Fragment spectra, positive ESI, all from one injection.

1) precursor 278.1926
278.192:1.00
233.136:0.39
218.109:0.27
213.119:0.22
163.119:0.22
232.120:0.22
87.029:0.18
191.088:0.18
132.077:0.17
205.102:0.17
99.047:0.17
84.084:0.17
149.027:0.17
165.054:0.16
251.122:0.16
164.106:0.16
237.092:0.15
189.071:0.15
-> Ion formula probably C20H24N+. Observed at 6.1 min.

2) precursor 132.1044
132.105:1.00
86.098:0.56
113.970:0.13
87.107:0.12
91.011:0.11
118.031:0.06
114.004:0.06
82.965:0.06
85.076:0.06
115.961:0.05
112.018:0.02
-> Mass differences fit CH2O2 to 86.098. Small ions: 86.098 C5H12N+. No formula scored well. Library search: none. Observed at 6.1 min.

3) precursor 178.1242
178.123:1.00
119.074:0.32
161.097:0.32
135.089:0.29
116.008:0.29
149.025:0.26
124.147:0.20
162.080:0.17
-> Ion formula probably C11H16NO+. Observed at 6.2 min.

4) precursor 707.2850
365.138:1.00
366.146:0.54
410.058:0.23
341.204:0.21
328.117:0.17
350.136:0.17
337.108:0.16
364.979:0.16
705.402:0.16
319.149:0.14
681.036:0.13
268.987:0.13
365.245:0.13 = C23H34NaO2+
464.993:0.13
96.926:0.13
585.193:0.13
705.168:0.13
178.060:0.12
-> [2M+Na]+ of C20H22O5; best candidate, uncertain: Di(propylene glycol) dibenzoate, CC(COCC(C)OC(=O)c1ccccc1)OC(=O)c1ccccc1. Another ion of the same compound would help confirm this. Confidence 0.52. Observed at 6.4 min.

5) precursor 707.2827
365.138:1.00
409.063:0.13 = C21H13O9+
390.053:0.13
338.115:0.13
349.181:0.13
366.138:0.13
353.073:0.12
704.337:0.12
303.164:0.12 = C18H23O4+
348.168:0.12
383.174:0.12
703.430:0.11
393.221:0.11
165.090:0.10 = C8H14NaO2+
380.005:0.10
395.070:0.10
626.920:0.10
291.049:0.10
-> [2M+Na]+ of C20H22O5; a weak lead is Di(propylene glycol) dibenzoate, CC(COCC(C)OC(=O)c1ccccc1)OC(=O)c1ccccc1 or something close to it. Another ion of the same compound would help confirm this. Confidence 0.56. Observed at 6.4 min.

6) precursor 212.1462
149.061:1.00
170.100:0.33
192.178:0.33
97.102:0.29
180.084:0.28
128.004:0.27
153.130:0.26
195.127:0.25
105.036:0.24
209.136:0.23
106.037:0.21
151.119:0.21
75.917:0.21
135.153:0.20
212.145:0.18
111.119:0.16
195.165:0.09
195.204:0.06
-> Mass differences fit C3H6 to 170.100. Small ions: 97.102 C7H13+. No formula scored well. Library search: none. Observed at 6.4 min.

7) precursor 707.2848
365.140:1.00
337.104:0.62
366.147:0.35
409.049:0.34
220.046:0.19
99.049:0.17
312.121:0.17
395.069:0.16
704.479:0.16
669.023:0.15
221.129:0.15
579.988:0.14
407.051:0.14
160.994:0.13 = CH5O9+
410.061:0.12
432.074:0.12
467.096:0.12 = C22H20NaO10+
284.974:0.11
-> [2M+Na]+ of C20H22O5; a weak lead is Di(propylene glycol) dibenzoate, CC(COCC(C)OC(=O)c1ccccc1)OC(=O)c1ccccc1 or something close to it. Another ion of the same compound would help confirm this. Confidence 0.62. Observed at 6.4 min.

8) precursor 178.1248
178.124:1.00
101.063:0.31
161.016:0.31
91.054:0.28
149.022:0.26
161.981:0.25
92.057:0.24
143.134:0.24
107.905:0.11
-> Ion formula probably C11H16NO+. This scan alone may not settle the call. Observed at 6.4 min.

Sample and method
Source: Homo sapiens
Acquired on: maXis
Preparation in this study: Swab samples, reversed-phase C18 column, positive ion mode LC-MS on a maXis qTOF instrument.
Material: swab, eye
Method: C18 column, positive mode, maXis
Dataset: Surferbiome Morocco
MassIVE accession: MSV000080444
